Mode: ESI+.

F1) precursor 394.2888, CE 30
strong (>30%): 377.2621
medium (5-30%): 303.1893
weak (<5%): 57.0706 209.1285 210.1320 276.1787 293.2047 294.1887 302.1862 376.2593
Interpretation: Composition C21H37N4O3+; not identified further. The selected precursor is its M+1 isotope peak.

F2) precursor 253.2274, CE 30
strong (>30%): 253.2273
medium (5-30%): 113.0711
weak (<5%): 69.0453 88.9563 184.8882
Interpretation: C15H29N2O+; most likely C15H28N2O as [M+H]+. No structure assigned. Estimated probability 0.84.
Peaks:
- 253.2273: C15H29N2O+ precursor
- 113.0711: C5H9N2O+ (C10H20 lost)
- 69.0453: C3H5N2+ (C12H24O lost)

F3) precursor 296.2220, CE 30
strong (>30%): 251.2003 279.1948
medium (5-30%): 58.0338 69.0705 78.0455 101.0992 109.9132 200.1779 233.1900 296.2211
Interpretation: Mass differences fit CH3NO to 251.2003. Small ions: 69.0705 C5H9+.

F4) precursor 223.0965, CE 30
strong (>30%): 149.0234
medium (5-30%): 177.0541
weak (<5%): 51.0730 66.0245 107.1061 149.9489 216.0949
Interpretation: [M+H]+ of C12H14O4; best candidate, uncertain: Diethyl phthalate, CCOC(=O)c1ccccc1C(=O)OCC. Estimated probability 0.56.
Possible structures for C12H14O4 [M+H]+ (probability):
- Diethyl phthalate, CCOC(=O)c1ccccc1C(=O)OCC: 0.56
- Monobutyl phthalate, CCCCOC(=O)c1ccccc1C(=O)O: 0.04
- none of these: 0.40
Peaks:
- 149.0234: C8H5O3+ (C4H10O lost)

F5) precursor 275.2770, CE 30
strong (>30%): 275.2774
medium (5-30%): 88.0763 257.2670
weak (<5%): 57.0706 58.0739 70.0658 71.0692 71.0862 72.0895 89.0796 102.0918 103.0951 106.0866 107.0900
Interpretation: Mass differences fit H2O to 257.2670. Small ions: 71.0862 C5H11+, 70.0658 C4H8N+.

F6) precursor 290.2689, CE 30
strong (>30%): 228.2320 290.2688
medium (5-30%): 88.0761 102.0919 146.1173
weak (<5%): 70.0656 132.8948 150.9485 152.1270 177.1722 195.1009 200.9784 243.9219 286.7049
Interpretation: C16H36NO3+; most likely C16H35NO3 as [M+H]+. No structure assigned. Estimated probability 0.82.
Possible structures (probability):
- 16-hydroxypalmitic acid, O=C(O)CCCCCCCCCCCCCCCO as [M+NH4]+: 0.07
- 2-[decyl-[2-(2-hydroxyethoxy)ethyl]amino]ethanol, CCCCCCCCCCN(CCO)CCOCCO as [M+H]+: 0.03
- none of these: 0.90
Peaks:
- 290.2688: C16H36NO3+ precursor
- 228.2320: C14H30NO+ (C2H6O2 lost)
- 146.1173: C7H16NO2+ (C9H20O lost)
- 102.0919: C5H12NO+ (C11H24O2 lost)
- 88.0761: C4H10NO+
- 70.0656: C4H8N+

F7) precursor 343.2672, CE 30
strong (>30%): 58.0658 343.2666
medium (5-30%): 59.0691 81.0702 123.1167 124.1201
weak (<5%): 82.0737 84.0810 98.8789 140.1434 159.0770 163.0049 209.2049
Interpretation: Small ions: 140.1434 C9H18N+, 84.0810 C5H10N+, 81.0702 C6H9+.

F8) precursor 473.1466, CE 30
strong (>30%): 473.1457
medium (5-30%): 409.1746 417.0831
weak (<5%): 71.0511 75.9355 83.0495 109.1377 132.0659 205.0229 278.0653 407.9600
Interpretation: Small ions: 132.0659 C5H10NO3+, 83.0495 C5H7O+.

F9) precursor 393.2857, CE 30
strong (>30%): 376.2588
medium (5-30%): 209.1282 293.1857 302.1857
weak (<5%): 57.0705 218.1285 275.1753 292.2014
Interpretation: Composition C21H37N4O3+; not identified further.

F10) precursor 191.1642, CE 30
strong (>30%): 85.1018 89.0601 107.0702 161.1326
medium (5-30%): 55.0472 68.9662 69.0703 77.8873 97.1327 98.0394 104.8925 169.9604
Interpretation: C10H23O3+; most likely C10H22O3 as [M+H]+. No structure assigned. Estimated probability 0.89.
Peaks:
- 107.0702: C4H11O3+ (C6H12 lost)
- 89.0601: C4H9O2+ (C6H14O lost)
- 85.1018: C6H13+ (C4H10O3 lost)
- 69.0703: C5H9+ (C5H14O3 lost)

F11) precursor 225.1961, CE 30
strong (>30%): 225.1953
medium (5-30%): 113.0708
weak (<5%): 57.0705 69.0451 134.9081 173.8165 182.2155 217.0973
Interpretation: Tentative formulas, best first: C13H25N2O+ (53% of fragment height). The first would be C13H24N2O as [M+H]+. Under C13H25N2O+: fragment formulas: 113.0708 C5H9N2O+, 69.0451 C3H5N2+, 57.0705 C4H9+.

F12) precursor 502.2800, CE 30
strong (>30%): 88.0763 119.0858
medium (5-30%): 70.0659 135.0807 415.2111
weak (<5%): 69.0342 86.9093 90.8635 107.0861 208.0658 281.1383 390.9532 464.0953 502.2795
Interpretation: Tentative formulas, best first: C28H40NO7+ (60% of fragment height). Under C28H40NO7+: fragments: 135.0807 C9H11O+, 119.0858 C9H11+, 88.0763 C4H10NO+, 70.0659 C4H8N+.

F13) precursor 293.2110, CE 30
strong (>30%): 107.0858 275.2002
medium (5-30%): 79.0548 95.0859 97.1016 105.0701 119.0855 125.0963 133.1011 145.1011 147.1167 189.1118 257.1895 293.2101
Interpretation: Composition C18H29O3+; not identified further. Estimated probability 0.99.
Peaks:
- 293.2101: C18H29O3+ precursor
- 147.1167: C11H15+ (C7H14O3 lost)
- 145.1011: C11H13+ (C7H16O3 lost)
- 133.1011: C10H13+ (C8H16O3 lost)
- 125.0963: C8H13O+ (C10H16O2 lost)
- 119.0855: C9H11+ (C9H18O3 lost)
- 107.0858: C8H11+ (C10H18O3 lost)
- 105.0701: C8H9+ (C10H20O3 lost)
- 97.1016: C7H13+ (C11H16O3 lost)
- 95.0859: C7H11+ (C11H18O3 lost)
- 79.0548: C6H7+

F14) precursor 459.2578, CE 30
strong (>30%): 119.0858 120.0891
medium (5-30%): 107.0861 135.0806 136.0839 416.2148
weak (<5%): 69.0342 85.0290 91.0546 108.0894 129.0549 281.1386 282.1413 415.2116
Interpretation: Small ions: 135.0806 C9H11O+, 119.0858 C9H11+, 107.0861 C8H11+.

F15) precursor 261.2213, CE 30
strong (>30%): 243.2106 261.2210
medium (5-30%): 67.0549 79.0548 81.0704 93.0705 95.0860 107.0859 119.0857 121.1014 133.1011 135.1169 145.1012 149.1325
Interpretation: A weak lead: FA 18:3, C18H30O2, [M+H-H2O]+. Estimated probability 0.52.
Peaks:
- 261.2210: C18H29O+ precursor
- 243.2106: C18H27+ (H2O lost)
- 149.1325: C11H17+ (C7H12O lost)
- 145.1012: C11H13+ (C7H16O lost)
- 135.1169: C10H15+ (C8H14O lost)
- 133.1011: C10H13+ (C8H16O lost)
- 121.1014: C9H13+ (C9H16O lost)
- 119.0857: C9H11+ (C9H18O lost)
- 107.0859: C8H11+ (C10H18O lost)
- 95.0860: C7H11+ (C11H18O lost)
- 93.0705: C7H9+ (C11H20O lost)
- 81.0704: C6H9+ (C12H20O lost)
- 79.0548: C6H7+ (C12H22O lost)
- 67.0549: C5H7+ (C13H22O lost)

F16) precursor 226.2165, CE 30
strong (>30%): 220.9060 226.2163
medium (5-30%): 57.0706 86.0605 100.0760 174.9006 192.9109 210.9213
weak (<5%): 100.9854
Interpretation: Small ions: 100.0760 C5H10NO+, 86.0605 C4H8NO+.

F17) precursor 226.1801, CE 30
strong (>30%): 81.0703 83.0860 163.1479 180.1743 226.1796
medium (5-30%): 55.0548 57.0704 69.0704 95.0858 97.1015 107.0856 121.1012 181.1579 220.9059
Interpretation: Composition C13H24NO2+; not identified further. Estimated probability 1.00.
Peaks:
- 226.1796: C13H24NO2+ precursor
- 163.1479: C12H19+ (CH5NO2 lost)
- 121.1012: C9H13+ (C4H11NO2 lost)
- 107.0856: C8H11+ (C5H13NO2 lost)
- 97.1015: C7H13+ (C6H11NO2 lost)
- 95.0858: C7H11+ (C6H13NO2 lost)
- 83.0860: C6H11+ (C7H13NO2 lost)
- 81.0703: C6H9+ (C7H15NO2 lost)
- 69.0704: C5H9+ (C8H15NO2 lost)
- 57.0704: C4H9+ (C9H15NO2 lost)
- 55.0548: C4H7+ (C9H17NO2 lost)

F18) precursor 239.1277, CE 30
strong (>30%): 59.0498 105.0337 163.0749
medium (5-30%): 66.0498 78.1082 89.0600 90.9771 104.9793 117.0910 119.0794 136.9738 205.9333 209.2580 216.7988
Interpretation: Ion formula probably C13H19O4+. The call may need more than this one scan. Estimated probability 0.84.
Peaks:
- 163.0749: C10H11O2+ (C3H8O2 lost)
- 117.0910: C6H13O2+ (C7H6O2 lost)
- 105.0337: C7H5O+ (C6H14O3 lost)
- 89.0600: C4H9O2+ (C9H10O2 lost)
- 59.0498: C3H7O+ (C10H12O3 lost)

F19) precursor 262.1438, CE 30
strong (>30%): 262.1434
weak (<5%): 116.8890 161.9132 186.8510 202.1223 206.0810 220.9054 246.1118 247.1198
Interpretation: Mass differences fit C4H8 to 206.0810, C2H4O2 to 202.1223.

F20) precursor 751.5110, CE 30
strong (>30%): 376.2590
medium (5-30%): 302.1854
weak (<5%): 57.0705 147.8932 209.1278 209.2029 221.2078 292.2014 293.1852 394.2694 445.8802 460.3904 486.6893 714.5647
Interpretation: Ion formula probably C42H67N6O6+. Estimated probability 0.81.
Peaks:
- 57.0705: C4H9+

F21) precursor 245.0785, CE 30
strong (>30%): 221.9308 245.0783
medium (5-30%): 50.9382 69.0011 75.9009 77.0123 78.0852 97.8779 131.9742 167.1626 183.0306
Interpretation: Composition C12H14NaO4+; not identified further. Another ion of the same compound would help confirm this. Much of the strong signal is not assigned to this ion.

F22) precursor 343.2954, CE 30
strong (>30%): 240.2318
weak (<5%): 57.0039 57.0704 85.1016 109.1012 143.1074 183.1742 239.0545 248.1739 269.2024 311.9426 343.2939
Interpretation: Composition C19H39N2O3+; not identified further.

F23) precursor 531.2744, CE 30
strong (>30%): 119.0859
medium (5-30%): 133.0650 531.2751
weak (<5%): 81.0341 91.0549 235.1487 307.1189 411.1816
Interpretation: Tentative formulas, best first: C33H39O6+ (100% of fragment height). Under C33H39O6+: fragments: 133.0650 C9H9O+, 119.0859 C9H11+.

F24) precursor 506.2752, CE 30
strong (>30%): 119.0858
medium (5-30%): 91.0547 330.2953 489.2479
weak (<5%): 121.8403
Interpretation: Ion formula probably C27H40NO8+. Estimated probability 0.88.
Peaks:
- 119.0858: C9H11+
- 91.0547: C7H7+

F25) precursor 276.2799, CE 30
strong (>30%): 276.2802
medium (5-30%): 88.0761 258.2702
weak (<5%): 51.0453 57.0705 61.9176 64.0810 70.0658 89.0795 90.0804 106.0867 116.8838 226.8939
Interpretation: Mass differences fit H2O to 258.2702. Small ions: 70.0658 C4H8N+, 57.0705 C4H9+.

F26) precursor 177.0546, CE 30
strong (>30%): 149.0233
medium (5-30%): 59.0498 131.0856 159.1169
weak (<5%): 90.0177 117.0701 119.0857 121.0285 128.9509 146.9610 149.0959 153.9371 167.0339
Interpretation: C10H9O3+; most likely C10H8O3 as [M+H]+. No structure assigned. Estimated probability 0.81.
Possible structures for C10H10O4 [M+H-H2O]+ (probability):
- Monoethyl phthalate, CCOC(=O)c1ccccc1C(=O)O: 0.16
- none of these: 0.84
Peaks:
- 149.0233: C8H5O3+ (C2H4 lost)

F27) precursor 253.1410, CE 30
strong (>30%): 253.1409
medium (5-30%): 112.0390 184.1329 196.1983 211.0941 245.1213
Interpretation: Ion formula probably C12H22NaO4+.

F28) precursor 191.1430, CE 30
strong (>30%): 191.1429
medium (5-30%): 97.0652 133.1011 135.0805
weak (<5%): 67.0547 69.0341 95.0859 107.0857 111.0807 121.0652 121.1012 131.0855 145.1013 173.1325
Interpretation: C13H19O+; most likely C13H18O as [M+H]+. No structure assigned. Estimated probability 0.87.
Possible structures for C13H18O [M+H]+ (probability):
- 4a,5,6-trimethyl-3,4,5,6-tetrahydronaphthalen-2-one, CC1C=CC2=CC(=O)CCC2(C)C1C: 0.11
- 4a,6,6-trimethyl-4,5-dihydro-3H-naphthalen-2-one, CC1(C)C=CC2=CC(=O)CCC2(C)C1: 0.11
- none of these: 0.78
Peaks:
- 191.1429: C13H19O+ precursor
- 173.1325: C13H17+ (H2O lost)
- 145.1013: C11H13+ (C2H6O lost)
- 135.0805: C9H11O+ (C4H8 lost)
- 133.1011: C10H13+ (C3H6O lost)
- 131.0855: C10H11+ (C3H8O lost)
- 121.1012: C9H13+ (C4H6O lost)
- 121.0652: C8H9O+ (C5H10 lost)
- 111.0807: C7H11O+ (C6H8 lost)
- 107.0857: C8H11+ (C5H8O lost)
- 97.0652: C6H9O+ (C7H10 lost)
- 95.0859: C7H11+ (C6H8O lost)
- 69.0341: C4H5O+ (C9H14 lost)
- 67.0547: C5H7+ (C8H12O lost)

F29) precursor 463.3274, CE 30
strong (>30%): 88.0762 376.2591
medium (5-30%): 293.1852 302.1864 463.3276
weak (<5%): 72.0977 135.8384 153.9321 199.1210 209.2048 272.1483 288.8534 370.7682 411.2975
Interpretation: Ion formula probably C25H43N4O4+.
